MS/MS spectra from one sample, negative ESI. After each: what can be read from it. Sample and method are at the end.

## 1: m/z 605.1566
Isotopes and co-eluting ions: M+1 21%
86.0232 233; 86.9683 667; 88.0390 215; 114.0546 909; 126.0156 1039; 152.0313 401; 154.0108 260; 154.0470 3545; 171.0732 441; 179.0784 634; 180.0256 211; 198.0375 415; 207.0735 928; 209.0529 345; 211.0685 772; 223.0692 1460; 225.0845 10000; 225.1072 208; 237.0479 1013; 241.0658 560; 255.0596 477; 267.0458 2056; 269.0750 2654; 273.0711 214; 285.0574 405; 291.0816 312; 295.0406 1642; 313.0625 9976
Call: Tentative composition C20H30N4NaO16-. Another ion of the same compound would help confirm this. Retention time: 588 s. Energy setting: 35.
Peak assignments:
- m/z 179.0784 C4H11N4O4-
- m/z 207.0735 C5H11N4O5-
- m/z 211.0685 C4H11N4O6-
- m/z 255.0596 C8H12N2NaO6-

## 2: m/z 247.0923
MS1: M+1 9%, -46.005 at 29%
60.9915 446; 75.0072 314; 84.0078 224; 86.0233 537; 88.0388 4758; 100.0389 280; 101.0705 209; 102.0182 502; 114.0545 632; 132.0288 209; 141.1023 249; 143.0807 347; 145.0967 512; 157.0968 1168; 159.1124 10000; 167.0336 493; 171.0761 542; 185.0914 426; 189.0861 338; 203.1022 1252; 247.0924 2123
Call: Composition C9H15N2O6-; not identified further. Retention time: 591 s. Energy setting: 35.

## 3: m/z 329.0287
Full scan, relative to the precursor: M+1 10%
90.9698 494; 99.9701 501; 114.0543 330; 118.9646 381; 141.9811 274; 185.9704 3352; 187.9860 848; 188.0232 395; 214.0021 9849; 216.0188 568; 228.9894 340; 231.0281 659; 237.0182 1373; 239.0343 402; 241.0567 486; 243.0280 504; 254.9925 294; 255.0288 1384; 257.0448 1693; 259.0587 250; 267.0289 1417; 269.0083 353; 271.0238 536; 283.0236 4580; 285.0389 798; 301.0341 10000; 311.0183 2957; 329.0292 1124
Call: Tentative composition C16H9O8-. This spectrum alone may not be enough to confirm it. Retention time: 595 s. Energy setting: 35.
Peak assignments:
- m/z 257.0448 C14H9O5- loss of C2O3
- m/z 285.0389 C15H9O6- loss of CO2
- m/z 301.0341 C15H9O7- loss of CO
- m/z 329.0292 C16H9O8- (precursor)

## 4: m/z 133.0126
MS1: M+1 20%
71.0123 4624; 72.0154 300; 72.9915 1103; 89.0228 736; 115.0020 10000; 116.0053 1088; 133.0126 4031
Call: Mass differences fit H2O to 115.0020, C2H4O2 to 72.9915. Retention time: 601 s. Energy setting: 35.

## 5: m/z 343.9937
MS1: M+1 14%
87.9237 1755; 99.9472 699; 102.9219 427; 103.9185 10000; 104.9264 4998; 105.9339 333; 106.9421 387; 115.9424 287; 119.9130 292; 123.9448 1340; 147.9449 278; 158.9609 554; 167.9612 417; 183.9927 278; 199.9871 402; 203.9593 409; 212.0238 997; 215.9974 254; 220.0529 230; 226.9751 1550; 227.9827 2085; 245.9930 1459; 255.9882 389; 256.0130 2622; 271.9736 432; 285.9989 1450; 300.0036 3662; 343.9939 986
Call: Reads as inorganic or metal-containing ion. Retention time: 601 s. Energy setting: 35.

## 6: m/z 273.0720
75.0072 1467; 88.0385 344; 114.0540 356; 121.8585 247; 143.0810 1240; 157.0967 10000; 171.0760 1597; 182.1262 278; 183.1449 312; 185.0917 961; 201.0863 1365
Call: Tentative composition C10H13N2O7-. Another ion of the same compound would help confirm this. Much of the strong signal is not assigned to this ion. Retention time: 604 s. Energy setting: 35.

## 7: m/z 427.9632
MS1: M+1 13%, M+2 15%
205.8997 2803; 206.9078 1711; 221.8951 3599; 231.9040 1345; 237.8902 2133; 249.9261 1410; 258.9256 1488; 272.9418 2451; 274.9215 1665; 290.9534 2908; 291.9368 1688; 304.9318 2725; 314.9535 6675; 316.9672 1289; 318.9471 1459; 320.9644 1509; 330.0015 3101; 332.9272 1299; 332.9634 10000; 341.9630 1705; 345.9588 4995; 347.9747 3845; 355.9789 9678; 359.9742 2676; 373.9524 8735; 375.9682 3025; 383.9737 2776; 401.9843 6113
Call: Reads as inorganic or metal-containing ion. Retention time: 607 s. Energy setting: 35.

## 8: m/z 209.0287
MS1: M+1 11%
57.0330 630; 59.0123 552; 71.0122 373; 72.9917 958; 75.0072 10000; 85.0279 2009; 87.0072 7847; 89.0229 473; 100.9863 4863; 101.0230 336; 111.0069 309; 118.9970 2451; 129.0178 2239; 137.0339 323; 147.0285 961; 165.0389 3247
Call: Ion C6H9O8-, likely [M-H]- of C6H10O8; structure open. Much of the strong signal is not assigned to this ion. Retention time: 608 s. Energy setting: 35.

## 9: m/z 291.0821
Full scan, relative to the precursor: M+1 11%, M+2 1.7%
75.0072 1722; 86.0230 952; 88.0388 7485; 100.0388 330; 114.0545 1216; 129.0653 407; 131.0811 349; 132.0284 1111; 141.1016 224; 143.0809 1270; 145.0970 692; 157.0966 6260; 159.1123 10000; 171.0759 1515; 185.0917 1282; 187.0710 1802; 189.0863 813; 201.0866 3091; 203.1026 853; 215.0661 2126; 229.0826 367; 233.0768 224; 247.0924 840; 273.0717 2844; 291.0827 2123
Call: Best structure, with high confidence: EDTA, O=C(O)CN(CCN(CC(=O)O)CC(=O)O)CC(=O)O (C10H16N2O8, [M-H]-). Retention time: 610 s. Energy setting: 35.

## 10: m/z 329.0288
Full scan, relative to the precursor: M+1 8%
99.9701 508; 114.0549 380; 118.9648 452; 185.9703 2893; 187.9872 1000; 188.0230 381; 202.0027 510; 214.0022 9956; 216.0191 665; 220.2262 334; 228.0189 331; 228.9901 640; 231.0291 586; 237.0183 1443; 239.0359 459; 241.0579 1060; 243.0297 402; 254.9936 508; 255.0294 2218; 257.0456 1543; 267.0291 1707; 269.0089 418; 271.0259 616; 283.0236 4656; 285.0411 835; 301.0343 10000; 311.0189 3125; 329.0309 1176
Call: Tentative composition C16H9O8-. This spectrum alone may not be enough to confirm it. Retention time: 627 s. Energy setting: 35.
Peak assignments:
- m/z 231.0291 C12H7O5- loss of C4H2O3
- m/z 243.0297 C13H7O5- loss of C3H2O3
- m/z 257.0456 C14H9O5- loss of C2O3
- m/z 285.0411 C15H9O6- loss of CO2
- m/z 301.0343 C15H9O7- loss of CO
- m/z 329.0309 C16H9O8- (precursor)

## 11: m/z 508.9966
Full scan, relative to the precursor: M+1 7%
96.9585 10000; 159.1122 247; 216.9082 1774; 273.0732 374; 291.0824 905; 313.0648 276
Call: Reads as inorganic or metal-containing ion. Retention time: 627 s. Energy setting: 35.

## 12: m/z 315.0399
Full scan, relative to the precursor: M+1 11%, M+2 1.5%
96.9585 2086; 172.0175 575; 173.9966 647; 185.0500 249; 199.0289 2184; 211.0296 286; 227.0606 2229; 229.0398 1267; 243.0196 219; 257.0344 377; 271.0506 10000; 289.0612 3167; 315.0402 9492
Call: Mass differences fit CO2 to 271.0506, C3H2O3 to 229.0398. Retention time: 630 s. Energy setting: 40.

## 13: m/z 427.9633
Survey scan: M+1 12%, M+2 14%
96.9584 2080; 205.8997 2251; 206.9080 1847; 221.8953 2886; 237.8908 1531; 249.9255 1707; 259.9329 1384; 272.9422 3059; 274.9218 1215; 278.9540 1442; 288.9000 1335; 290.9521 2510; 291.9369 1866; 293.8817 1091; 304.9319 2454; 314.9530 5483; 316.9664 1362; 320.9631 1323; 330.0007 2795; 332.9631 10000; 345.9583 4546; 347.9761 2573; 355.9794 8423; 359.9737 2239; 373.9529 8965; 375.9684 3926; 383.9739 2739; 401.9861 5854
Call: Reads as inorganic or metal-containing ion. Retention time: 633 s. Energy setting: 35.

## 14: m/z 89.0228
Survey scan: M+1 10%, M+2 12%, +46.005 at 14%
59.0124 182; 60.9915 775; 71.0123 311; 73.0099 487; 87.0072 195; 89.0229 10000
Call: Mass differences fit H2O to 71.0123, C2H4 to 60.9915, CH2O to 59.0124. Retention time: 634 s. Energy setting: 35.

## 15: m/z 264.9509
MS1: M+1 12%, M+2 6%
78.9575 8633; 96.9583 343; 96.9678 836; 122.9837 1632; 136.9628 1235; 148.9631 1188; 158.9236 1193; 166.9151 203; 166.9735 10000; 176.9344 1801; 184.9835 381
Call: Tentatively 2,3-Bisphosphoglyceric acid, O=C(O)C(COP(=O)(O)O)OP(=O)(O)O (C3H8O10P2, [M-H]-). Much of the strong signal is not assigned to this ion. Retention time: 636 s. Energy setting: 40.

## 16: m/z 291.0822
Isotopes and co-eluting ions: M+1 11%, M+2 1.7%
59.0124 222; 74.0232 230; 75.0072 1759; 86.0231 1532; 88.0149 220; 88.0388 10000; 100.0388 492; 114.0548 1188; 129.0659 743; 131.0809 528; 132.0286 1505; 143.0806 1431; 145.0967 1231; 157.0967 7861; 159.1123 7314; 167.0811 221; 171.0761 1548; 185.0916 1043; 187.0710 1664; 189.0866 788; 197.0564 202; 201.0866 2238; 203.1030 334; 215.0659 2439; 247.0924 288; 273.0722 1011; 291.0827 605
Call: Best structure, with high confidence: EDTA, O=C(O)CN(CCN(CC(=O)O)CC(=O)O)CC(=O)O (C10H16N2O8, [M-H]-). Retention time: 637 s. Energy setting: 40.

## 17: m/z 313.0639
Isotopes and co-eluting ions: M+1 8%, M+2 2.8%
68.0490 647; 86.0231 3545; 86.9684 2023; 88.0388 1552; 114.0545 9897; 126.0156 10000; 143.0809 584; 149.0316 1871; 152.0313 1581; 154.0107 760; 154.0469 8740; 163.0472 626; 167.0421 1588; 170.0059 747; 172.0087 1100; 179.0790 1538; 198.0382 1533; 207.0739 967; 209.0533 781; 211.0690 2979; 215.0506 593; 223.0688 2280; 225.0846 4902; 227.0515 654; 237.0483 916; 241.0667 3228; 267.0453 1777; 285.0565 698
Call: Composition C10H14N2NaO8-; not identified further. Class: Carboxylic acids and derivatives. Another ion of the same compound would help confirm this. Retention time: 652 s. Energy setting: 40.
Peak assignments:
- m/z 68.0490 C2H7NNa-
- m/z 86.0231 CH5NNaO2-
- m/z 114.0545 C3H9NNaO2- loss of C7H5NO6
- m/z 172.0087 C2H6NO8- loss of C8H8NNa
- m/z 179.0790 C7H12N2NaO2- loss of C3H2O6
- m/z 198.0382 C6H9NNaO5- loss of C4H5NO3
- m/z 207.0739 C8H12N2NaO3- loss of C2H2O5
- m/z 209.0533 C7H10N2NaO4- loss of C3H4O4
- m/z 211.0690 C7H12N2NaO4- loss of C3H2O4
- m/z 215.0506 C4H11N2O8- loss of C6H3Na
- m/z 223.0688 C8H12N2NaO4- loss of C2H2O4
- m/z 225.0846 C8H14N2NaO4- loss of C2O4
- m/z 227.0515 C5H11N2O8- loss of C5H3Na
- m/z 237.0483 C8H10N2NaO5- loss of C2H4O3
- m/z 241.0667 C6H13N2O8- loss of C4HNa

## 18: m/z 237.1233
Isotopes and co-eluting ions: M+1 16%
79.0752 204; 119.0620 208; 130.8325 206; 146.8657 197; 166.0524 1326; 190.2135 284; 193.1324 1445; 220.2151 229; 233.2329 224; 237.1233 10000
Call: Tentative composition C12H17N2O3-. This scan alone may not settle the call. Retention time: 655 s. Energy setting: 35.

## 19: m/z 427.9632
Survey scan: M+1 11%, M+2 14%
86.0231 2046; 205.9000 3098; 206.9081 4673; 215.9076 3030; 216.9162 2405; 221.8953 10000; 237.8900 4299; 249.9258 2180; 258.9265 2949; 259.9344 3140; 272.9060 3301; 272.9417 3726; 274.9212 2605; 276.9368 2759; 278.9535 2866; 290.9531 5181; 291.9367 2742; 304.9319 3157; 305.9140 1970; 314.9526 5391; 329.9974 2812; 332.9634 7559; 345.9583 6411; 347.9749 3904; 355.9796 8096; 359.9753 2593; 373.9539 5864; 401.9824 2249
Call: Reads as inorganic or metal-containing ion. Retention time: 658 s. Energy setting: 40.

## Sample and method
Organism or sample type: Mus musculus
Acquired on: Thermo Q Exactive Orbitrap
Preparation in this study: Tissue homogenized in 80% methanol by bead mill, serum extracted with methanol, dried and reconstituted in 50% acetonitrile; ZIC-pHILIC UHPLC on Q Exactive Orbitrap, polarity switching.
Time: embryonic day 12
Material: maternal serum
Treatment: 13C-glucose infusion of dam for 3 hours
Genotype: Akita diabetic dam
Health: diabetic pregnancy (hyperglycemic)
Dataset: Atlas of fetal metabolism during mid-to-late gestation and diabetic pregnancy!
Repository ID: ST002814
